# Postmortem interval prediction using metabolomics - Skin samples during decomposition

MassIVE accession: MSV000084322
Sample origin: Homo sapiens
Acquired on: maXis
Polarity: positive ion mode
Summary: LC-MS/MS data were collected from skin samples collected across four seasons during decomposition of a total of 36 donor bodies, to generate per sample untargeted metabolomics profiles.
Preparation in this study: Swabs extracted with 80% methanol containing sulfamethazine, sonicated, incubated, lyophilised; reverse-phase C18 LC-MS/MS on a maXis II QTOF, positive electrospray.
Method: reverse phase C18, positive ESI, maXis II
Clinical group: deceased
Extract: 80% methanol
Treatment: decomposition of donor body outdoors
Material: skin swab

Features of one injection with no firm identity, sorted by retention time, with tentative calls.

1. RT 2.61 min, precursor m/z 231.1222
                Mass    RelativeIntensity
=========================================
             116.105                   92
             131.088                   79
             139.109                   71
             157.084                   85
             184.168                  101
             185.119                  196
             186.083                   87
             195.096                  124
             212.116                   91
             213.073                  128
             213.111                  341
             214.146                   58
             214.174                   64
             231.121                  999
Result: Neutral losses: H2O to 213.111, CH2O2 to 185.119. Best ion formula, uncertain: C11H19O5+.

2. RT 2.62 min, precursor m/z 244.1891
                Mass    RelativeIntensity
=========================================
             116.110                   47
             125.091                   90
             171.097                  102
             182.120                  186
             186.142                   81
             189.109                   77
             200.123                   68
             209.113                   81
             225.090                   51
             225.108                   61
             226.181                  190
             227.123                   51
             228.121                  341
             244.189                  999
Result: Neutral losses: H2O to 226.181.

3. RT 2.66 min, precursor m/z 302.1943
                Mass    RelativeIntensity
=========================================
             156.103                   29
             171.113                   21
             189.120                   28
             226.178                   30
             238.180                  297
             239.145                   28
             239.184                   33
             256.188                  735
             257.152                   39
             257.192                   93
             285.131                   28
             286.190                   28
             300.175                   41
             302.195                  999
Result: Neutral losses: CH2O2 to 256.188, CH2O2 + H2O to 238.180. Best ion formula, uncertain: C15H28NO5+. This scan alone may not settle the call.

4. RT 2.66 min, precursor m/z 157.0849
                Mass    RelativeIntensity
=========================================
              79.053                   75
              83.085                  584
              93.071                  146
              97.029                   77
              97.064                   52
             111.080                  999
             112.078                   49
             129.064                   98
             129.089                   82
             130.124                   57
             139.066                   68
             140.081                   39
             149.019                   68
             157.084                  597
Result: Neutral losses: CH2O2 to 111.080, C2H2O3 to 83.085. C8H13O3+; most likely C8H12O3 as [M+H]+. No structure assigned.
Candidates for C8H12O3 [M+H]+, with the chance of each: 3,3,5-trimethyloxane-2,6-dione, CC1CC(C)(C)C(=O)OC1=O, p=0.11; other, p=0.89

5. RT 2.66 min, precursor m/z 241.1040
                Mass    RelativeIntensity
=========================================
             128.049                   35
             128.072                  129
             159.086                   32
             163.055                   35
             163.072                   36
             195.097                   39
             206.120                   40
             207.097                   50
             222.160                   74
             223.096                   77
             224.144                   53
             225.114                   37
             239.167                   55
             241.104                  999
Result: Neutral losses: H2O to 223.096. Fragments with one fitting formula: 128.072 C6H10NO2+.

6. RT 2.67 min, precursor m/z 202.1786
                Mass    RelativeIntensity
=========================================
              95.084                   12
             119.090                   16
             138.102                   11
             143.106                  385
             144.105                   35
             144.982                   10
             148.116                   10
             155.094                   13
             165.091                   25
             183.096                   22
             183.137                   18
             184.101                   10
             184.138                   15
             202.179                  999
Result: Neutral losses: C3H9N to 143.106. Composition C11H24NO2+; not identified further. This scan alone may not settle the call.
Candidates for C11H24NO2 [M]+, with the chance of each: Hexanoylcholine, CCCCCC(=O)OCC[N+](C)(C)C, p=0.17; 2-(2,3-dimethylbutanoyloxy)ethyl-trimethylazanium, CC(C)C(C)C(=O)OCC[N+](C)(C)C, p=0.04; other, p=0.79

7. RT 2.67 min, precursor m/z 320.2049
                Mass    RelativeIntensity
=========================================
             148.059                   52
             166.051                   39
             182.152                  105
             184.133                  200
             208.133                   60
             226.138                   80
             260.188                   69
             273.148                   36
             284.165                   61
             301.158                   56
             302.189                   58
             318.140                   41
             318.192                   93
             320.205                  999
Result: Best ion formula, uncertain: C15H30NO6+. Another ion of the same compound would help confirm this.

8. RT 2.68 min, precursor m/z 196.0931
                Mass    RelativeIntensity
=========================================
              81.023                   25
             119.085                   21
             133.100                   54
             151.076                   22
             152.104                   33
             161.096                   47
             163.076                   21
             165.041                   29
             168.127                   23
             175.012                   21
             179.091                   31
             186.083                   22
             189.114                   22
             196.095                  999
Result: Neutral losses: CO2 to 152.104. Best ion formula, uncertain: C8H15NNaO3+. Another ion of the same compound would help confirm this.

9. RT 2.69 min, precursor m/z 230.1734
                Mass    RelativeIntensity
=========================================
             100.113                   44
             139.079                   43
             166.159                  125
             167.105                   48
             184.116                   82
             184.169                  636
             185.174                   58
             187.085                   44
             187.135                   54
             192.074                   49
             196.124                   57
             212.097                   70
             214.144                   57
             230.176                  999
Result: Neutral losses: CH2O2 to 184.169, CH2O2 + H2O to 166.159. C12H24NO3+; most likely C12H23NO3 as [M+H]+. No structure assigned. Class: Carboxylic acids and derivatives.

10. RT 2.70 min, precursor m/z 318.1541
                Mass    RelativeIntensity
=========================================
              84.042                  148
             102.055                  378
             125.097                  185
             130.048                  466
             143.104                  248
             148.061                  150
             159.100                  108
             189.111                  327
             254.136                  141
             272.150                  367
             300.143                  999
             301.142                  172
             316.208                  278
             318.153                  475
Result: Neutral losses: H2O to 300.143, CH2O2 to 272.150, C5H7NO3 to 189.111. C14H24NO7+; most likely C14H23NO7 as [M+H]+. No structure assigned. This scan alone may not settle the call.

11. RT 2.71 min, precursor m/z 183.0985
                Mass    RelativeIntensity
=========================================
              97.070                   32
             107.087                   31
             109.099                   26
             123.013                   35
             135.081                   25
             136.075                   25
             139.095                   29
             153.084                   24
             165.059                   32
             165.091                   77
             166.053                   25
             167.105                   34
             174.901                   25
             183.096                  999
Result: Neutral losses: C2H2O3 to 109.099.

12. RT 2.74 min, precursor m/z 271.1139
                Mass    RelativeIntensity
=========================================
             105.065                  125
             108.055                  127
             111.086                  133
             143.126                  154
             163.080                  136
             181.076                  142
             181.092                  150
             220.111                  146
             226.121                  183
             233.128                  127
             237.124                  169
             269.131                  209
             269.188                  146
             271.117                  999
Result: Best ion formula, uncertain: C11H20NaO6+. Another ion of the same compound would help confirm this. Some main peaks are unassigned, so the spectrum may be mixed.

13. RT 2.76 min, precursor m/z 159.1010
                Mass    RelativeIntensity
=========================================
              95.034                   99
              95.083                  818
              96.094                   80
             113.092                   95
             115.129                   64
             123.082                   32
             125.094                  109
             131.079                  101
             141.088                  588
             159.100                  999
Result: Composition C8H15O3+; not identified further. This scan alone may not settle the call.

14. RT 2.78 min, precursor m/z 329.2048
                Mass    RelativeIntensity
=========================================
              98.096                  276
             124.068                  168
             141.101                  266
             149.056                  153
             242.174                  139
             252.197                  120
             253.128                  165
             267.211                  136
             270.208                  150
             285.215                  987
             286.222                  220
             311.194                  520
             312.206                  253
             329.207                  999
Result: Neutral losses: H2O to 311.194, CO2 to 285.215. Fragments with one fitting formula: 98.096 C6H12N+. Ranked ion formulas (unconfirmed): C16H29N2O5+ 0.70. If right, neutral C16H28N2O5, [M+H]+.

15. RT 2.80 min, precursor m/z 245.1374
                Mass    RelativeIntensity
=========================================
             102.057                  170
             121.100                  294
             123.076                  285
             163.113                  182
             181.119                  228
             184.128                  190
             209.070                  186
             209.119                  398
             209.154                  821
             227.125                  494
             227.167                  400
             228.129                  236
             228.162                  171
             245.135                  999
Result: Unassigned.
